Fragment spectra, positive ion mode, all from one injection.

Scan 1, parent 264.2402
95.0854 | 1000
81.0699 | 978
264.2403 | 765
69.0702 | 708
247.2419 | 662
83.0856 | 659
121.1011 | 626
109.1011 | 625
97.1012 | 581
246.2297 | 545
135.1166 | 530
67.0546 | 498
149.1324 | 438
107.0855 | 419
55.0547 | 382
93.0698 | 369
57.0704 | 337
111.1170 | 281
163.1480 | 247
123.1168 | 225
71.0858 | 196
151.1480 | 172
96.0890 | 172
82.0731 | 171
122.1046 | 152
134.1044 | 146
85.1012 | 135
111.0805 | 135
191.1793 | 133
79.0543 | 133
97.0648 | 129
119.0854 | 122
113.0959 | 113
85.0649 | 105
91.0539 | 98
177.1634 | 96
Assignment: Tentatively the lipid FA 18:2 (C18H32O2, [M+H-H2O]+). What was isolated is the M+1 isotope of that ion. Confidence 0.51. RT 8.0 min.

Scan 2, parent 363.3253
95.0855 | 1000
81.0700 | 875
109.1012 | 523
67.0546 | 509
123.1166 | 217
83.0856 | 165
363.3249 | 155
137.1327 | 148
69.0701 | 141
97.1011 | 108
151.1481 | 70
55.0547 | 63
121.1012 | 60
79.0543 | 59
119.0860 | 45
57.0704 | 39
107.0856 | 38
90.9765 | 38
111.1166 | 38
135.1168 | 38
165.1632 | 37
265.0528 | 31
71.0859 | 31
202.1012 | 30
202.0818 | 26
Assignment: Tentatively the lipid FA 24:2;O (C24H44O3, [M+H-H2O]+). Confidence 0.85. RT 8.1 min.
Assigned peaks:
363.3249 C24H43O2+ precursor
151.1481 C11H19+
137.1327 C10H17+
123.1166 C9H15+
119.0860 C9H11+
109.1012 C8H13+
97.1011 C7H13+
95.0855 C7H11+
83.0856 C6H11+
81.0700 C6H9+
79.0543 C6H7+
69.0701 C5H9+
67.0546 C5H7+
55.0547 C4H7+

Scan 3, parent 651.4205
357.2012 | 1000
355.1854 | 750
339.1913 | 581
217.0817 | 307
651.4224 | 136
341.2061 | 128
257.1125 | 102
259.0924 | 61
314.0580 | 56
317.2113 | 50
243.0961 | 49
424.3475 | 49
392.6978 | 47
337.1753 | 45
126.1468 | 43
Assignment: Tentative formulas, best first: C35H59N2O9+, score 0.17. RT 8.3 min.

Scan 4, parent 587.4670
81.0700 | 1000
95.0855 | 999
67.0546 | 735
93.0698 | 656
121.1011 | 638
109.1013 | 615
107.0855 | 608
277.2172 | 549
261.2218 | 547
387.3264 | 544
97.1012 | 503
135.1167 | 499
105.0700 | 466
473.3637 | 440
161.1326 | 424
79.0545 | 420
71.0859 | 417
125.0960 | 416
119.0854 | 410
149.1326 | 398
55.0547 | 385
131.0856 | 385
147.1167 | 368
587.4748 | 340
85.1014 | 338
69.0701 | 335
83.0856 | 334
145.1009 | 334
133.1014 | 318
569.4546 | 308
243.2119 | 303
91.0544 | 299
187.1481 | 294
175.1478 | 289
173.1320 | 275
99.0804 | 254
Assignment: Ion formula probably C37H63O5+. RT 8.3 min.
Assigned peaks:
569.4546 C37H61O4+ loss of H2O
473.3637 C30H49O4+ loss of C7H14O
387.3264 C26H43O2+
277.2172 C18H29O2+
261.2218 C18H29O+
187.1481 C14H19+
175.1478 C13H19+
173.1320 C13H17+
161.1326 C12H17+
149.1326 C11H17+
147.1167 C11H15+
145.1009 C11H13+
135.1167 C10H15+
133.1014 C10H13+
131.0856 C10H11+
125.0960 C8H13O+
119.0854 C9H11+
109.1013 C8H13+
107.0855 C8H11+
105.0700 C8H9+
99.0804 C6H11O+
97.1012 C7H13+
95.0855 C7H11+
93.0698 C7H9+
91.0544 C7H7+
85.1014 C6H13+
83.0856 C6H11+
81.0700 C6H9+
79.0545 C6H7+
71.0859 C5H11+
69.0701 C5H9+
67.0546 C5H7+
55.0547 C4H7+

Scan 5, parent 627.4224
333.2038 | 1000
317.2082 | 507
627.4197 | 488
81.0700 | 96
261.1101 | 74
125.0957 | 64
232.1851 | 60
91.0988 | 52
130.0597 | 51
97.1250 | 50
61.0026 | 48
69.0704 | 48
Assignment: Ion formula probably C36H60NaO7+. Confidence 0.76. RT 8.4 min.
Assigned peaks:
627.4197 C36H60NaO7+ precursor
333.2038 C18H30NaO4+
317.2082 C18H30NaO3+
261.1101 C13H18NaO4+
125.0957 C8H13O+
81.0700 C6H9+
69.0704 C5H9+

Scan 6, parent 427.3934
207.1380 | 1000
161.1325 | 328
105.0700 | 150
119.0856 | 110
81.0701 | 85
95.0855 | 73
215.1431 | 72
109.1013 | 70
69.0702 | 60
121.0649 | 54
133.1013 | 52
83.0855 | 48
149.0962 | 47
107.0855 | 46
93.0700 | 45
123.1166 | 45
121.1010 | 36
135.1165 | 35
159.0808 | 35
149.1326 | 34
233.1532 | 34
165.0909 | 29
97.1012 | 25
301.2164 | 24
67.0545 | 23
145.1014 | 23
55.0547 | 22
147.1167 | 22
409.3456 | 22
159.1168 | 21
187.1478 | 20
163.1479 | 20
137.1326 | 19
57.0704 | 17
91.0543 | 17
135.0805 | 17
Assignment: Ion formula probably C30H51O+. RT 8.4 min.

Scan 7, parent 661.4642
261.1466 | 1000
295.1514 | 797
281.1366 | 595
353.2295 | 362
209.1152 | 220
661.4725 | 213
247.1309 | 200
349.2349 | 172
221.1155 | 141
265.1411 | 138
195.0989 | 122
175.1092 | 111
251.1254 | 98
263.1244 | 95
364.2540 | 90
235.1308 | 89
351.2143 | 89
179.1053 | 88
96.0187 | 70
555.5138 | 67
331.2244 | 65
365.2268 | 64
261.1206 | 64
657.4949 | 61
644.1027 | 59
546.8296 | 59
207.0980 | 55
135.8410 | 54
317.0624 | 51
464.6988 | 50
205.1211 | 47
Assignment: Ion formula probably C37H66NaO8+. Confidence 0.66. RT 8.5 min.
Assigned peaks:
661.4725 C37H66NaO8+ precursor
353.2295 C18H34NaO5+
351.2143 C18H32NaO5+
349.2349 C19H34NaO4+
331.2244 C19H32NaO3+
295.1514 C14H24NaO5+
281.1366 C13H22NaO5+
265.1411 C13H22NaO4+
263.1244 C13H20NaO4+
261.1466 C14H22NaO3+
251.1254 C12H20NaO4+
247.1309 C13H20NaO3+
235.1308 C12H20NaO3+
221.1155 C11H18NaO3+
209.1152 C10H18NaO3+
195.0989 C9H16NaO3+
175.1092 C10H16NaO+

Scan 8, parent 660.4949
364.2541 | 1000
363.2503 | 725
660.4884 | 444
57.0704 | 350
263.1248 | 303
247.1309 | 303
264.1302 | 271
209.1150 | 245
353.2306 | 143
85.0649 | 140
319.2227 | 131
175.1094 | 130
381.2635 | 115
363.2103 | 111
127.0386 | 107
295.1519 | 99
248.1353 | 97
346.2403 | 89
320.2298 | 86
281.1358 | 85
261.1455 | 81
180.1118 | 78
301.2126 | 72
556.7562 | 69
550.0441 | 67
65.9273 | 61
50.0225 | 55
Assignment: Fragments with one fitting formula: 127.0386 C6H7O3+, 85.0649 C5H9O+, 57.0704 C4H9+. RT 8.5 min.

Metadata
Source given for the study: environmental samples
Mass spectrometer: Q Exactive
Method: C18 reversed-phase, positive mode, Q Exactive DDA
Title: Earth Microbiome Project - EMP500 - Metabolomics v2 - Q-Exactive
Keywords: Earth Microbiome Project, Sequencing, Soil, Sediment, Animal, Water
